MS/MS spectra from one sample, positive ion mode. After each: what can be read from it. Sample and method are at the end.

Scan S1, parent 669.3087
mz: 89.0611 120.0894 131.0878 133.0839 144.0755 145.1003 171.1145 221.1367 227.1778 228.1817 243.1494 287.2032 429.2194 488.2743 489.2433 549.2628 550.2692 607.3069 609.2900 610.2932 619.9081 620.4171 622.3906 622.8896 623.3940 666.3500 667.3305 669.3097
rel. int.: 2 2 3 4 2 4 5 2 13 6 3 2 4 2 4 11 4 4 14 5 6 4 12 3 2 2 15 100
Best ion formula, uncertain: C31H50NaO14+. A better scan would help confirm this. RT 346 s.

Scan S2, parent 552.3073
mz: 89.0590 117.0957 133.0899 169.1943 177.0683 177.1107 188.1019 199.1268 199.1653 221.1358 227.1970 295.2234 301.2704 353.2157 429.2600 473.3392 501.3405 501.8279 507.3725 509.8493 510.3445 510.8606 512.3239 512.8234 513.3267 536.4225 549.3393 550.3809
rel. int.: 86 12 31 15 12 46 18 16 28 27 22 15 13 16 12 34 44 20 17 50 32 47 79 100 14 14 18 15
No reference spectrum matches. No confident formula. By mass alone: 169.1943 C12H25+, 89.0590 C4H9O2+. Often a marker: 89.0590 (polyethylene glycol unit); isomers are possible. RT 343 s.

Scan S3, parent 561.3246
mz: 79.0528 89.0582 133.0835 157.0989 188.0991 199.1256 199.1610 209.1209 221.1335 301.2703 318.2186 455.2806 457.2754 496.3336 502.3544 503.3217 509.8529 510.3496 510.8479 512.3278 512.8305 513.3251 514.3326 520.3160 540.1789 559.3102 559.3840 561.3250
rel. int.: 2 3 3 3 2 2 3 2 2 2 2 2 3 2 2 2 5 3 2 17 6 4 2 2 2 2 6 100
Ion formula C26H50NaO11+; adduct and structure open. A better scan would help confirm this. RT 342 s.

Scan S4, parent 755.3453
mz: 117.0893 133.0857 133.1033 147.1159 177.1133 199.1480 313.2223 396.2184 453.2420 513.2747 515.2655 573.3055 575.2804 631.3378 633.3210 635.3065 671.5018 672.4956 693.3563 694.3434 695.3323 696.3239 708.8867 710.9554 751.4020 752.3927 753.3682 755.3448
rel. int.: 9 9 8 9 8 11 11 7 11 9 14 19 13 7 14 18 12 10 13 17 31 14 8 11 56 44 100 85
Best ion formula, uncertain: C35H56NaO16+. This ion alone may not settle the call. RT 345 s.

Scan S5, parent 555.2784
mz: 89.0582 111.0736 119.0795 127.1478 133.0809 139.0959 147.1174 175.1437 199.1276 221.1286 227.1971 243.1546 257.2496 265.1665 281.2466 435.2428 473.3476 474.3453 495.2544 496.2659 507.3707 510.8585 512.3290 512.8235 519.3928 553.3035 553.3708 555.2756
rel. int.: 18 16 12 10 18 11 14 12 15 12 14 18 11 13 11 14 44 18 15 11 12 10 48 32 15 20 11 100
Best ion formula, uncertain: C26H44NaO11+. A better scan would help confirm this. Some main peaks are unassigned, so the spectrum may be mixed. RT 348 s.

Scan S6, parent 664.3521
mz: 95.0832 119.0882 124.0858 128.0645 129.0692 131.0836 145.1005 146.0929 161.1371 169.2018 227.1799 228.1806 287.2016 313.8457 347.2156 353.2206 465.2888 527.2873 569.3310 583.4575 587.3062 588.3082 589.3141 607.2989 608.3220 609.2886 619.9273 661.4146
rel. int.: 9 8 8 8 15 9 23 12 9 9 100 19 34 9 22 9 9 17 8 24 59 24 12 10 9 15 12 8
Best ion formula, uncertain: C39H46N5O5+. A better scan would help confirm this. RT 346 s.
Assigned peaks: m/z 608.3220 C36H42N5O4+ (loss of C3H4O); m/z 607.2989 C37H41N3O5+•; m/z 587.3062 C33H41N5O5+•; m/z 527.2873 C33H39N2O4+; m/z 465.2888 C32H37N2O+; m/z 353.2206 C22H29N2O2+; m/z 227.1799 C17H23+; m/z 145.1005 C11H13+; m/z 129.0692 C10H9+; m/z 124.0858 C6H10N3+

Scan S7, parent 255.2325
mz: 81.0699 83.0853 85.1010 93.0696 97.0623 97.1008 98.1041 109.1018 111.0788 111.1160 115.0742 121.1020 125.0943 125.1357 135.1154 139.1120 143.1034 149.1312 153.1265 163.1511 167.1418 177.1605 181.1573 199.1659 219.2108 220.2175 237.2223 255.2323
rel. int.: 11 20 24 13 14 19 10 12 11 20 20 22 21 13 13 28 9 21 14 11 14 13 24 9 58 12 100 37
Ion formula C16H31O2+; adduct and structure open. RT 348 s.
Assigned peaks: m/z 255.2323 C16H31O2+ precursor; m/z 219.2108 C16H27+ (loss of 2 H2O); m/z 181.1573 C12H21O+ (loss of C4H10O); m/z 167.1418 C11H19O+ (loss of C5H12O); m/z 153.1265 C10H17O+; m/z 139.1120 C9H15O+; m/z 135.1154 C10H15+; m/z 115.0742 C6H11O2+; m/z 111.1160 C8H15+; m/z 109.1018 C8H13+; m/z 97.1008 C7H13+; m/z 93.0696 C7H9+; m/z 85.1010 C6H13+; m/z 83.0853 C6H11+; m/z 81.0699 C6H9+

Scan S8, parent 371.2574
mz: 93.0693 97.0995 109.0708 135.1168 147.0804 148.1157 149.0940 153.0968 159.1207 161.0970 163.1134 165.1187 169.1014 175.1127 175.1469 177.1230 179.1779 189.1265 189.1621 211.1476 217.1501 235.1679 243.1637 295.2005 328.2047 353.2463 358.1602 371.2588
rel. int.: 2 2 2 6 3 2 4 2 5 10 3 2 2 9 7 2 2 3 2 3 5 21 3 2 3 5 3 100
Ion formula C24H35O3+; adduct and structure open. RT 350 s.

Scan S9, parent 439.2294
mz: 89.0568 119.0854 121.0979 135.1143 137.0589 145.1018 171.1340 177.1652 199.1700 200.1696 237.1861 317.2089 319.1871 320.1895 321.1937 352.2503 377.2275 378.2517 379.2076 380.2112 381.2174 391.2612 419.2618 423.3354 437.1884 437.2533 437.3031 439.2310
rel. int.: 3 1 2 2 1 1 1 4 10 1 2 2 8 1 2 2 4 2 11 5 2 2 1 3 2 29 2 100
Best ion formula, uncertain: C21H36NaO8+. A better scan would help confirm this. RT 342 s.

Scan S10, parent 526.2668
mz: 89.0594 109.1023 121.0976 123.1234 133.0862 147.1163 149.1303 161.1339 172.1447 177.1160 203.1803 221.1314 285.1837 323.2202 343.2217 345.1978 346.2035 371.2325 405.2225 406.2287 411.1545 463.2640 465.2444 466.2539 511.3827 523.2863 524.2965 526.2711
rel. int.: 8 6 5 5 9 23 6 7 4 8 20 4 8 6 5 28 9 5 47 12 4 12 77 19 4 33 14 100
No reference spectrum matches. No confident formula. By mass alone: 147.1163 C11H15+, 133.0862 C6H13O3+, 89.0594 C4H9O2+. RT 351 s.

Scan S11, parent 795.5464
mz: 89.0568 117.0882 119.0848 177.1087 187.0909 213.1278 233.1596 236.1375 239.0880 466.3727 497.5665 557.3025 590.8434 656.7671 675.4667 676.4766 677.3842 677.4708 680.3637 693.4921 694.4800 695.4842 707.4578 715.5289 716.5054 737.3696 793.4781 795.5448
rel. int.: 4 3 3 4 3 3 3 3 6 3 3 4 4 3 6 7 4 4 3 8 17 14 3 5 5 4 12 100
Best ion formula, uncertain: C39H80NaO14+. This ion alone may not settle the call. RT 349 s.

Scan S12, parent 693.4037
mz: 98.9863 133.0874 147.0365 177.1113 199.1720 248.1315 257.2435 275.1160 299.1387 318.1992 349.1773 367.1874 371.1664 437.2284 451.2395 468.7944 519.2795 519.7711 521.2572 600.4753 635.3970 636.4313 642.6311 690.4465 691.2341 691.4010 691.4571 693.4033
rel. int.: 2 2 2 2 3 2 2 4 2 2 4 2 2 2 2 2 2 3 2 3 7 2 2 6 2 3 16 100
Best ion formula, uncertain: C32H62NaO14+. This ion alone may not settle the call. RT 342 s.

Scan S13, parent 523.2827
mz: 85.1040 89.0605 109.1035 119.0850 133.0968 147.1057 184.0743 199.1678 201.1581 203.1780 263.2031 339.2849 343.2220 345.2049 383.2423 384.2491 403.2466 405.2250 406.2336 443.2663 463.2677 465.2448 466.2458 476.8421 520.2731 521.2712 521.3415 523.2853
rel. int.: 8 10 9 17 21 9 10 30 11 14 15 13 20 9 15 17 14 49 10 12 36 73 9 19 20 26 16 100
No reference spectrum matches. No confident formula. By mass alone: 133.0968 C5H13N2O2+, 119.0850 C9H11+. RT 346 s.

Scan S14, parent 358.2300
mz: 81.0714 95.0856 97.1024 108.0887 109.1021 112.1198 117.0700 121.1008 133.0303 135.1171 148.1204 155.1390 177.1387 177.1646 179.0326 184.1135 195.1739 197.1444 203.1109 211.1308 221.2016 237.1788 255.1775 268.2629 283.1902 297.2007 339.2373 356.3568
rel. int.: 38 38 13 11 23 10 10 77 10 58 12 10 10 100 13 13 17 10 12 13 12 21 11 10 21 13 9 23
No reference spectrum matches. No confident formula. By mass alone: 135.1171 C10H15+, 121.1008 C9H13+, 117.0700 C9H9+, 95.0856 C7H11+. RT 344 s.

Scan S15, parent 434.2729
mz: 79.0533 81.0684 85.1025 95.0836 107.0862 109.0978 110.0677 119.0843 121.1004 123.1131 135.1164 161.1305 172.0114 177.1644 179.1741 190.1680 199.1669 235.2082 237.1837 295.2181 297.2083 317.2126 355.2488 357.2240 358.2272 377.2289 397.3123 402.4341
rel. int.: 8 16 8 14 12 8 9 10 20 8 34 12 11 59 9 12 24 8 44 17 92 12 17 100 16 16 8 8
Best ion formula, uncertain: C21H40NO8+. A better scan would help confirm this. RT 342 s.
Assigned peaks: m/z 357.2240 C19H33O6+ (loss of C2H7NO2); m/z 297.2083 C20H27NO+•; m/z 237.1837 C15H25O2+; m/z 135.1164 C10H15+; m/z 121.1004 C9H13+; m/z 119.0843 C9H11+; m/z 79.0533 C6H7+

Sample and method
Source: Homo sapiens
Acquired on: maXis
Study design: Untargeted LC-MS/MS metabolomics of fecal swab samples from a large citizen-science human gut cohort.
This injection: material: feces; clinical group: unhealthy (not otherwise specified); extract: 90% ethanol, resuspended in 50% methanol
Project: AmericanGut3K dataset
